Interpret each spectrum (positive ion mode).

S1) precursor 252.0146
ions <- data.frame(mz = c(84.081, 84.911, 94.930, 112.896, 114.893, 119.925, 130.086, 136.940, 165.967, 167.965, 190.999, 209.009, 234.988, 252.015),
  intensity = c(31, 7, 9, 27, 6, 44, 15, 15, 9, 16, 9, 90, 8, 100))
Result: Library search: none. No formula scored well. Losses from the precursor: HNCO to 209.009. Eluted at 16 s.

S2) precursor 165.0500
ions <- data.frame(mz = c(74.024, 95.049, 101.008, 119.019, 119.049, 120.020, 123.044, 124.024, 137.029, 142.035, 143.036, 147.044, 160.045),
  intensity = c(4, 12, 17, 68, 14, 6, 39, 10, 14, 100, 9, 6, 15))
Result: Reads as magnesium adduct ion (MgC6H9N2O2+). Estimated probability 0.69. Eluted at 21 s.

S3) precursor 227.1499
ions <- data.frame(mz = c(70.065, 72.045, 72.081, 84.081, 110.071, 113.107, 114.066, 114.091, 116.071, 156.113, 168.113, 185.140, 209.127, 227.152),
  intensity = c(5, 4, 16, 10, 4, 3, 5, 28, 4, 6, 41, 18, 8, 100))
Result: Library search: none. Ranked ion formulas (unconfirmed): C10H19N4O2+ 0.34. Losses from the precursor: C2H2O to 185.140. Fragments with one fitting formula: 168.113 C8H14N3O+, 156.113 C7H14N3O+, 116.071 C5H10NO2+, 114.091 C6H12NO+, 114.066 C4H8N3O+, 113.107 C6H13N2+, 110.071 C5H8N3+, 84.081 C5H10N+, 72.081 C4H10N+, 72.045 C3H6NO+, 70.065 C4H8N+. Commonly read as 84.081 (lysine or pipecolate immonium), though other structures fit. Eluted at 25 s.

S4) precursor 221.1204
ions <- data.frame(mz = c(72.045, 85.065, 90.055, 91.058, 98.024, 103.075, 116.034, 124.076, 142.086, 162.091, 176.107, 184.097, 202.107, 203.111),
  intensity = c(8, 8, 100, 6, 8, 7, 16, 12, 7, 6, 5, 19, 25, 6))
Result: Likely pantothenic acid, CC(C)(CO)C(O)C(=O)NCCC(=O)O (C9H17NO5, [M+H]+). The selected precursor is its M+1 isotope peak. Estimated probability 0.78. Eluted at 32 s.

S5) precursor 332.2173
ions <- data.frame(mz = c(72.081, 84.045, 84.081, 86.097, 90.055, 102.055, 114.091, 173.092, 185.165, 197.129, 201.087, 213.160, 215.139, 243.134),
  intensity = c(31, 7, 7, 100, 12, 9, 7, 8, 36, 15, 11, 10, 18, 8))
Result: Ion C15H30N3O5+, likely [M+H]+ of C15H29N3O5; structure open. Estimated probability 0.94. Eluted at 42 s.
Fragment ions: 243.134 = C11H19N2O4+ (loss of C4H11NO) | 215.139 = C10H19N2O3+ (loss of C5H11NO2) | 213.160 = C11H21N2O2+ (loss of C4H9NO3) | 201.087 = C8H13N2O4+ (loss of C7H17NO) | 197.129 = C10H17N2O2+ (loss of C5H13NO3) | 185.165 = C10H21N2O+ (loss of C5H9NO4) | 173.092 = C7H13N2O3+ (loss of C8H17NO2) | 114.091 = C6H12NO+ | 102.055 = C4H8NO2+ | 90.055 = C3H8NO2+ | 86.097 = C5H12N+ | 84.081 = C5H10N+ | 84.045 = C4H6NO+ | 72.081 = C4H10N+
Candidates for C15H29N3O5 [M+H]+, with the chance of each: Ile-Ile-Ser, CCC(C)C(N)C(=O)NC(C(=O)NC(CO)C(=O)O)C(C)CC (0.09) | Ile-Leu-Ser, CCC(C)C(N)C(=O)NC(CC(C)C)C(=O)NC(CO)C(=O)O (0.08) | Leu-Ile-Ser, CCC(C)C(NC(=O)C(N)CC(C)C)C(=O)NC(CO)C(=O)O (0.07) | Leu-Leu-Ser, CC(C)CC(N)C(=O)NC(CC(C)C)C(=O)NC(CO)C(=O)O (0.05) | something else (0.71)

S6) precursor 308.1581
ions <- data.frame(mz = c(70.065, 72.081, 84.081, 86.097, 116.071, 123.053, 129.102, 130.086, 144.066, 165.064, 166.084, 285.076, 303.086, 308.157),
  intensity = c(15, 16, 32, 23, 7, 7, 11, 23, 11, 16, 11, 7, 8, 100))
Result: Tentative composition C13H23N3NaO4+. Another ion of the same compound would help confirm this. Estimated probability 0.73. Eluted at 42 s.
Fragment ions: 308.157 = C13H23N3NaO4+ precursor | 166.084 = C7H13NNaO2+ (loss of C6H10N2O2) | 165.064 = C6H10N2NaO2+ (loss of C7H13NO2) | 144.066 = C6H10NO3+ (loss of C7H13N2NaO) | 130.086 = C6H12NO2+ (loss of C7H11N2NaO2) | 129.102 = C6H13N2O+ (loss of C7H10NNaO3) | 123.053 = C4H8N2NaO+ (loss of C9H15NO3) | 116.071 = C5H10NO2+ (loss of C8H13N2NaO2) | 86.097 = C5H12N+ | 84.081 = C5H10N+ | 72.081 = C4H10N+ | 70.065 = C4H8N+

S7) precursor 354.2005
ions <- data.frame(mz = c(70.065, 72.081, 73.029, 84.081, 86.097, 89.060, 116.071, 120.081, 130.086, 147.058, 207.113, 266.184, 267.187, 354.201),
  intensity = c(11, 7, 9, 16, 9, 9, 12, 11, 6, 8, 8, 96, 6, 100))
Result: Ion C15H29N3NaO5+, likely [M+Na]+ of C15H29N3O5; structure open. Another ion of the same compound would help confirm this. Estimated probability 0.88. Eluted at 43 s.
Fragment ions: 354.201 = C15H29N3NaO5+ precursor | 266.184 = C12H25N3NaO2+ (loss of C3H4O3) | 130.086 = C6H12NO2+ | 120.081 = C8H10N+ | 116.071 = C5H10NO2+ | 89.060 = C4H9O2+ | 86.097 = C5H12N+ | 84.081 = C5H10N+ | 73.029 = C3H5O2+ | 72.081 = C4H10N+ | 70.065 = C4H8N+

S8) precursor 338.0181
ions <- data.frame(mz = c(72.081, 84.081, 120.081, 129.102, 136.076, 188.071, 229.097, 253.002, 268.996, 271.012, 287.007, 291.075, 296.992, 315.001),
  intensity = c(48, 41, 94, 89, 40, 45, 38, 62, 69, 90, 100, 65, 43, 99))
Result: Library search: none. No formula scored well. Fragments with one fitting formula: 136.076 C8H10NO+, 129.102 C6H13N2O+, 120.081 C8H10N+, 84.081 C5H10N+, 72.081 C4H10N+. Commonly read as 136.076 (tyrosine immonium), 120.081 (phenylalanine immonium), 84.081 (lysine or pipecolate immonium), though other structures fit. Eluted at 44 s.

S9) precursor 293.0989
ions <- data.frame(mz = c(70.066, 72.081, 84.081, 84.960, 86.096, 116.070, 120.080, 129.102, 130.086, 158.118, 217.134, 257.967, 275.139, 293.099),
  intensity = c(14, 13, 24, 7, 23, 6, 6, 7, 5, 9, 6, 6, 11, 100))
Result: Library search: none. Ranked ion formulas (unconfirmed): C11H13N6O4+ 0.12. Fragments with one fitting formula: 130.086 C6H12NO2+, 129.102 C6H13N2O+, 120.080 C8H10N+, 116.070 C5H10NO2+, 86.096 C5H12N+, 84.081 C5H10N+, 72.081 C4H10N+, 70.066 C4H8N+. Commonly read as 120.080 (phenylalanine immonium), 86.096 (leucine or isoleucine immonium), 84.081 (lysine or pipecolate immonium), though other structures fit. Eluted at 103 s.

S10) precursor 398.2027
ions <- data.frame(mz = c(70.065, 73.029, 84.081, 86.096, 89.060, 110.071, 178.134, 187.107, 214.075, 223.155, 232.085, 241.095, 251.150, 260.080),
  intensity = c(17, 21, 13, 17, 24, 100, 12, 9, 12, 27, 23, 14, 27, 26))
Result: Tentatively CCC(C)C(NC(=O)C(N)Cc1cnc[nH]1)C(=O)NC(CCC(=O)O)C(=O)O or a related isomer (C17H27N5O6, [M+H]+). Estimated probability 0.51. Eluted at 105 s.
Fragment ions: 241.095 = C11H15NO5+• | 232.085 = C12H12N2O3+• | 223.155 = C11H19N4O+ (loss of C6H9NO5) | 187.107 = C8H15N2O3+ | 178.134 = C10H16N3+ | 110.071 = C5H8N3+ | 89.060 = C4H9O2+ | 86.096 = C5H12N+ | 84.081 = C5H10N+ | 73.029 = C3H5O2+ | 70.065 = C4H8N+

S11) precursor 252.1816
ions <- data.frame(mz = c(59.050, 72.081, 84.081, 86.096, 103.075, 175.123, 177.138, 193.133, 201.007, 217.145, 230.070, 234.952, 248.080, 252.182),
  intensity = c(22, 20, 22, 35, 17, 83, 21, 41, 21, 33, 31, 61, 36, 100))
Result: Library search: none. No formula scored well. Losses from the precursor: H2O + NH3 to 217.145. Fragments with one fitting formula: 103.075 C5H11O2+, 86.096 C5H12N+, 72.081 C4H10N+, 59.050 C3H7O+. Commonly read as 86.096 (leucine or isoleucine immonium), though other structures fit. Eluted at 113 s.

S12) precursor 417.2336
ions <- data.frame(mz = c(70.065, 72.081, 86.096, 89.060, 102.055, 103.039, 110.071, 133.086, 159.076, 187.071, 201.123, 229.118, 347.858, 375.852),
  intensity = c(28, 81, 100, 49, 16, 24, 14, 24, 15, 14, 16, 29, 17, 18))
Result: Tentative composition C18H33N4O7+. Estimated probability 0.67. Eluted at 116 s.
Fragment ions: 229.118 = C10H17N2O4+ (loss of C8H16N2O3) | 201.123 = C9H17N2O3+ | 187.071 = C7H11N2O4+ | 159.076 = C6H11N2O3+ | 110.071 = C5H8N3+ | 103.039 = C4H7O3+ | 102.055 = C4H8NO2+ | 89.060 = C4H9O2+ | 86.096 = C5H12N+ | 72.081 = C4H10N+ | 70.065 = C4H8N+

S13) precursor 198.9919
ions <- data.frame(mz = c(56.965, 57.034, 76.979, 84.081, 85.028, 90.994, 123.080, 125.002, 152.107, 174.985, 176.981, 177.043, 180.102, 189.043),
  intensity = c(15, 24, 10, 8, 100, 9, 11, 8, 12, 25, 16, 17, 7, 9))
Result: Tentative composition C6H9Cl2O3+. Estimated probability 0.51. Eluted at 133 s.
Fragment ions: 90.994 = C3H4ClO+ (loss of C3H5ClO2) | 85.028 = C4H5O2+ (loss of C2H4Cl2O) | 76.979 = C2H2ClO+ (loss of C4H7ClO2) | 57.034 = C3H5O+ (loss of C3H4Cl2O2)

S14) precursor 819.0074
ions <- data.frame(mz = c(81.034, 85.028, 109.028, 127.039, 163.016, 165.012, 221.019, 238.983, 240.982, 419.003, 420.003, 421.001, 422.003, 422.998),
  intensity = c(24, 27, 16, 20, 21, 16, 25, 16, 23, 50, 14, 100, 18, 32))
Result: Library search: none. No formula scored well. Fragments with one fitting formula: 127.039 C6H7O3+, 109.028 C6H5O2+, 85.028 C4H5O2+, 81.034 C5H5O+. Eluted at 133 s.

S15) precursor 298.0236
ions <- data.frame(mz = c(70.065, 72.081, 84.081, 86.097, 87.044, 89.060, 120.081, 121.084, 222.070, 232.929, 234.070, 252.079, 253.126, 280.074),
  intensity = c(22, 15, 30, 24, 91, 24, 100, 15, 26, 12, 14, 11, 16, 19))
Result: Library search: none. Ranked ion formulas (unconfirmed): C8H14NO7P2+ 0.10. Fragments with one fitting formula: 89.060 C4H9O2+, 87.044 C4H7O2+, 86.097 C5H12N+, 84.081 C5H10N+, 72.081 C4H10N+, 70.065 C4H8N+. Commonly read as 89.060 (polyethylene glycol unit), 86.097 (leucine or isoleucine immonium), 84.081 (lysine or pipecolate immonium), though other structures fit. Eluted at 136 s.

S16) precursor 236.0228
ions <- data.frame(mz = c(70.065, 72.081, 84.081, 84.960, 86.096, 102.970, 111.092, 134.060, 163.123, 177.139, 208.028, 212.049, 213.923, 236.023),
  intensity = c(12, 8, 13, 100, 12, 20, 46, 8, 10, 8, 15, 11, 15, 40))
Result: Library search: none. No formula scored well. Losses from the precursor: CO to 208.028. Fragments with one fitting formula: 84.081 C5H10N+, 70.065 C4H8N+. Eluted at 138 s.

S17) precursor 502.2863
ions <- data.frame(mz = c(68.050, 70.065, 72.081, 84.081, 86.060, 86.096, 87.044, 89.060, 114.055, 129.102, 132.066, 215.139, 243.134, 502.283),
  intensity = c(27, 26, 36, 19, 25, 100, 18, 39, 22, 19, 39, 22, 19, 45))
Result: Tentative composition C22H40N5O8+. Estimated probability 0.57. Eluted at 138 s.
Fragment ions: 502.283 = C22H40N5O8+ precursor | 243.134 = C11H19N2O4+ | 215.139 = C10H19N2O3+ | 132.066 = C5H10NO3+ | 129.102 = C6H13N2O+ | 114.055 = C5H8NO2+ | 89.060 = C4H9O2+ | 87.044 = C4H7O2+ | 86.096 = C5H12N+ | 86.060 = C4H8NO+ | 84.081 = C5H10N+ | 72.081 = C4H10N+ | 70.065 = C4H8N+ | 68.050 = C4H6N+

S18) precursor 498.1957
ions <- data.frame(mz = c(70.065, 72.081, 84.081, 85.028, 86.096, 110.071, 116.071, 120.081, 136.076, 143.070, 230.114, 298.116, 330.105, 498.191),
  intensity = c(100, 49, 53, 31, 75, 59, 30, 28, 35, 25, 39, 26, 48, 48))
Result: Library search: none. No formula scored well. Fragments with one fitting formula: 143.070 C7H11O3+, 136.076 C8H10NO+, 120.081 C8H10N+, 116.071 C5H10NO2+, 110.071 C5H8N3+, 86.096 C5H12N+, 85.028 C4H5O2+, 84.081 C5H10N+, 72.081 C4H10N+, 70.065 C4H8N+. Commonly read as 136.076 (tyrosine immonium), 120.081 (phenylalanine immonium), 110.071 (histidine immonium), though other structures fit. Eluted at 148 s.

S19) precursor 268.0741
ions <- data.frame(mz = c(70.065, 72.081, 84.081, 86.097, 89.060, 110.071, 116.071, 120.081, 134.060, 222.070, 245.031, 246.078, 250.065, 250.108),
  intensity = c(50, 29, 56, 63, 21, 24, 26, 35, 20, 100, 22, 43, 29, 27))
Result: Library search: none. Ranked ion formulas (unconfirmed): C11H14N3O3S+ 0.31. Losses from the precursor: H2O to 250.065, CH2O2 to 222.070. Fragments with one fitting formula: 120.081 C8H10N+, 116.071 C5H10NO2+, 110.071 C5H8N3+, 89.060 C4H9O2+, 86.097 C5H12N+, 84.081 C5H10N+, 72.081 C4H10N+, 70.065 C4H8N+. Commonly read as 120.081 (phenylalanine immonium), 110.071 (histidine immonium), 89.060 (polyethylene glycol unit), though other structures fit. Eluted at 154 s.

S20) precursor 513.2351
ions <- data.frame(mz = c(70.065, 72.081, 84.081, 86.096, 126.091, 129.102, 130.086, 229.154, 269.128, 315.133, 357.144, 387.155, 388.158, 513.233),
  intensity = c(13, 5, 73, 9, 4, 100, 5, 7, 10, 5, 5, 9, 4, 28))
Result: Tentative composition C26H33N4O7+. Estimated probability 0.51. Eluted at 159 s.
Fragment ions: 513.233 = C26H33N4O7+ precursor | 387.155 = C20H23N2O6+ (loss of C6H10N2O) | 357.144 = C19H21N2O5+ (loss of C7H12N2O2) | 315.133 = C17H19N2O4+ (loss of C9H14N2O3) | 269.128 = C16H17N2O2+ | 229.154 = C11H21N2O3+ | 130.086 = C6H12NO2+ | 129.102 = C6H13N2O+ | 126.091 = C7H12NO+ | 86.096 = C5H12N+ | 84.081 = C5H10N+ | 72.081 = C4H10N+ | 70.065 = C4H8N+

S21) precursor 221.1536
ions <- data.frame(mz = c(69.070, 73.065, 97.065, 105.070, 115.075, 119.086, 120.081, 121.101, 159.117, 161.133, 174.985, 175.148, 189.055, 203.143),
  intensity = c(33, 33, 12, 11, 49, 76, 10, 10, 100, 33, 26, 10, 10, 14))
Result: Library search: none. Ranked ion formulas (unconfirmed): C14H21O2+ 0.88. Under C14H21O2+: fragment formulas: 203.143 C14H19O+, 175.148 C13H19+, 161.133 C12H17+, 159.117 C12H15+, 121.101 C9H13+, 119.086 C9H11+, 115.075 C6H11O2+, 105.070 C8H9+, 97.065 C6H9O+, 73.065 C4H9O+, 69.070 C5H9+. Losses from the precursor: H2O to 203.143, CH2O2 to 175.148, C2H4O2 to 161.133. Eluted at 172 s.

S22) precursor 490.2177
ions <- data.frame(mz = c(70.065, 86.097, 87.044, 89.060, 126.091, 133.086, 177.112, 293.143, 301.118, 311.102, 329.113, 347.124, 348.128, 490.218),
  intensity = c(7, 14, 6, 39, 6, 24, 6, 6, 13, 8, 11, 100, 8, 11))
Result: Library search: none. Ranked ion formulas (unconfirmed): C24H32N3O8+ 0.30. Fragments with one fitting formula: 126.091 C7H12NO+, 89.060 C4H9O2+, 87.044 C4H7O2+, 86.097 C5H12N+, 70.065 C4H8N+. Commonly read as 89.060 (polyethylene glycol unit), though other structures fit. Eluted at 175 s.

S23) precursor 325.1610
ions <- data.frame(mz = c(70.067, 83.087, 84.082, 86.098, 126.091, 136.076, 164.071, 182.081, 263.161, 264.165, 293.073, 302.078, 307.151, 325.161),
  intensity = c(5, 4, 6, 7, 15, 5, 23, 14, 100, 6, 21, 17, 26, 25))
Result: Ion C15H26NaO6+, likely [M+Na]+ of C15H26O6; structure open. This scan alone may not settle the call. Estimated probability 0.78. Eluted at 175 s.
Fragment ions: 325.161 = C15H26NaO6+ precursor | 307.151 = C15H24NaO5+ (loss of H2O) | 263.161 = C14H24NaO3+ (loss of CH2O3)

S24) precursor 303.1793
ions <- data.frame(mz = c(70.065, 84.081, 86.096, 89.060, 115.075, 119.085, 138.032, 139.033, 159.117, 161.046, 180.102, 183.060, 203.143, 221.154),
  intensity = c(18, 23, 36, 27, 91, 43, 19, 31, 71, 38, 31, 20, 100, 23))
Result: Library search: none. No formula scored well. Fragments with one fitting formula: 159.117 C12H15+, 119.085 C9H11+, 115.075 C6H11O2+, 89.060 C4H9O2+, 86.096 C5H12N+, 84.081 C5H10N+, 70.065 C4H8N+. Commonly read as 89.060 (polyethylene glycol unit), 86.096 (leucine or isoleucine immonium), 84.081 (lysine or pipecolate immonium), though other structures fit. Eluted at 176 s.

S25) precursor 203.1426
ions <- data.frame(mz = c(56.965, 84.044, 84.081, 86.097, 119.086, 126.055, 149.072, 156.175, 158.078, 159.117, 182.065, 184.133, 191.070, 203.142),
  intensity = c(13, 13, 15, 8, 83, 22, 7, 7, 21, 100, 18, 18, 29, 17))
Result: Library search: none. No formula scored well. Fragments with one fitting formula: 159.117 C12H15+, 156.175 C10H22N+, 119.086 C9H11+. Eluted at 176 s.

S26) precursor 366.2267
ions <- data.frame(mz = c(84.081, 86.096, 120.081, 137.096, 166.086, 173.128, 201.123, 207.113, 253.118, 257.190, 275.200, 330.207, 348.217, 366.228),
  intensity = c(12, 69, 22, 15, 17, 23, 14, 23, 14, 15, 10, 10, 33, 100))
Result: Tentative composition C20H32NO5+. Estimated probability 0.83. Eluted at 177 s.
Fragment ions: 366.228 = C20H32NO5+ precursor | 348.217 = C20H30NO4+ (loss of H2O) | 330.207 = C20H28NO3+ (loss of 2 H2O) | 275.200 = C18H27O2+ (loss of C2H5NO3) | 257.190 = C18H25O+ (loss of C2H7NO4) | 166.086 = C9H12NO2+ | 137.096 = C9H13O+ | 120.081 = C8H10N+ | 86.096 = C5H12N+ | 84.081 = C5H10N+

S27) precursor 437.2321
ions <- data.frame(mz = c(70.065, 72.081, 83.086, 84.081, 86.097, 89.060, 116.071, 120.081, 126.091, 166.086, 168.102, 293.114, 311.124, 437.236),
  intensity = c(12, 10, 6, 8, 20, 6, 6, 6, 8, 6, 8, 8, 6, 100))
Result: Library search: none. No formula scored well. Fragments with one fitting formula: 126.091 C7H12NO+, 120.081 C8H10N+, 116.071 C5H10NO2+, 89.060 C4H9O2+, 86.097 C5H12N+, 84.081 C5H10N+, 83.086 C6H11+, 72.081 C4H10N+, 70.065 C4H8N+. Commonly read as 120.081 (phenylalanine immonium), 89.060 (polyethylene glycol unit), 86.097 (leucine or isoleucine immonium), though other structures fit. Eluted at 182 s.

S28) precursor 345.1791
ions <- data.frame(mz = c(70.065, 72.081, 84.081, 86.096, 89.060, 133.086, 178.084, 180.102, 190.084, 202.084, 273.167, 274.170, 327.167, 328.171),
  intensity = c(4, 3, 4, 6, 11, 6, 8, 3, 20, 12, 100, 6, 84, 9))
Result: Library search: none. No formula scored well. Fragments with one fitting formula: 89.060 C4H9O2+, 86.096 C5H12N+. Eluted at 203 s.

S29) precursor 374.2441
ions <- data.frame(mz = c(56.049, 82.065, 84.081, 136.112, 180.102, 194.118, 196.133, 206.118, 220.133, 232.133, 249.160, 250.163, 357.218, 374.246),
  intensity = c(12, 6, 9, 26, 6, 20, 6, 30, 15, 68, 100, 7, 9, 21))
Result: Ion C21H32N3O3+, likely [M+H]+ of C21H31N3O3; structure open. Estimated probability 0.84. Eluted at 210 s.
Fragment ions: 374.246 = C21H32N3O3+ precursor | 357.218 = C21H29N2O3+ (loss of NH3) | 249.160 = C14H21N2O2+ (loss of C7H11NO) | 232.133 = C14H18NO2+ (loss of C7H14N2O) | 220.133 = C13H18NO2+ (loss of C8H14N2O) | 206.118 = C12H16NO2+ (loss of C9H16N2O) | 196.133 = C11H18NO2+ (loss of C10H14N2O) | 194.118 = C11H16NO2+ (loss of C10H16N2O) | 180.102 = C10H14NO2+ (loss of C11H18N2O) | 136.112 = C9H14N+ | 84.081 = C5H10N+ | 82.065 = C5H8N+ | 56.049 = C3H6N+

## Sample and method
Species: Homo sapiens
Acquired on: Q Exactive
Study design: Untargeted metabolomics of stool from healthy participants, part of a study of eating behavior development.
Material: stool
Clinical group: healthy
Method: C18 RP-UHPLC, Q Exactive, positive mode
Extract: ethanol-water (9:1)
Data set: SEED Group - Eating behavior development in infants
Tags: Metabolomics
MassIVE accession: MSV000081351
